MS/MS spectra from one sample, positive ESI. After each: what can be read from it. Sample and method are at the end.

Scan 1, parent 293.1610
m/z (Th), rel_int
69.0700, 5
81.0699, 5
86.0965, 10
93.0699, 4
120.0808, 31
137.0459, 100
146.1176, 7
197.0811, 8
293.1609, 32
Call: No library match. Tentative formulas, best first: C14H21N4O3+ (91% of fragment height). Top candidate: [M+H]+ of C14H20N4O3. If C14H21N4O3+: assigned ions: 146.1176 C7H16NO2+, 137.0459 C5H5N4O+, 120.0808 C8H10N+, 93.0699 C7H9+, 86.0965 C5H12N+, 81.0699 C6H9+, 69.0700 C5H9+. Retention 145 s.

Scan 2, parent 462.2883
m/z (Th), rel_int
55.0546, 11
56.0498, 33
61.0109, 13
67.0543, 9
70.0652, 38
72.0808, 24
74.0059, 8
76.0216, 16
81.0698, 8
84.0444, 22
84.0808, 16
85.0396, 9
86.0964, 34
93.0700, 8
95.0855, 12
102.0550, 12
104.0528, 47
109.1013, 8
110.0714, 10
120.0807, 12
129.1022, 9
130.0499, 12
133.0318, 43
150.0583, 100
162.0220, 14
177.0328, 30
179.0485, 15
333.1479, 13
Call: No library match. Tentative formulas, best first: C23H44NO6S+ (90% of fragment height). Top candidate: [M+H]+ of C23H43NO6S. If C23H44NO6S+: fragments: 179.0485 C13H7O+, 162.0220 C5H8NO3S+, 150.0583 C5H12NO2S+, 133.0318 C5H9O2S+, 130.0499 C5H8NO3+, 120.0807 C8H10N+, 109.1013 C8H13+, 104.0528 C4H10NS+, 102.0550 C4H8NO2+, 95.0855 C7H11+, 93.0700 C7H9+, 86.0964 C5H12N+, 84.0808 C5H10N+, 84.0444 C4H6NO+, 81.0698 C6H9+, 76.0216 C2H6NS+, 74.0059 C2H4NS+, 72.0808 C4H10N+, 70.0652 C4H8N+, 67.0543 C5H7+, 61.0109 C2H5S+, 56.0498 C3H6N+, 55.0546 C4H7+. Retention 146 s.

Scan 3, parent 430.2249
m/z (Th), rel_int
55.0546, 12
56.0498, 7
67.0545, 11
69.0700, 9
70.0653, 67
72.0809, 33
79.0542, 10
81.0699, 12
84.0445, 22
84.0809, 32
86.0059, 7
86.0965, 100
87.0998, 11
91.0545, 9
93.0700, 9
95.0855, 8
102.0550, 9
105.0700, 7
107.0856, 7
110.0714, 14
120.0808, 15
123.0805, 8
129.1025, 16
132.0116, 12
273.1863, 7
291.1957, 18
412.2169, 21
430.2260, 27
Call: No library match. Tentative formulas, best first: C21H36NO6S+ (87% of fragment height); C24H33ClN3O2+ (87% of fragment height). If C21H36NO6S+: peaks explained: 412.2169 C21H34NO5S+, 291.1957 C18H27O3+, 132.0116 C4H6NO2S+, 123.0805 C8H11O+, 120.0808 C8H10N+, 107.0856 C8H11+, 105.0700 C8H9+, 102.0550 C4H8NO2+, 95.0855 C7H11+, 93.0700 C7H9+, 91.0545 C7H7+, 86.0965 C5H12N+, 86.0059 C3H4NS+, 84.0809 C5H10N+, 84.0445 C4H6NO+, 81.0699 C6H9+, 79.0542 C6H7+, 72.0809 C4H10N+, 70.0653 C4H8N+, 69.0700 C5H9+, 67.0545 C5H7+, 56.0498 C3H6N+, 55.0546 C4H7+. Retention 147 s.

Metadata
Source: Mus musculus
Instrument: Q Exactive
This injection: health: healthy; material: small intestine tissue; treatment: uninfected control; time: 89 days post infection; method: C8 reverse phase, positive mode, Q Exactive ddMS2; distance from anus: 10 cm; setting: ileum
Project: Mice GIMap Small-Intestine Positive
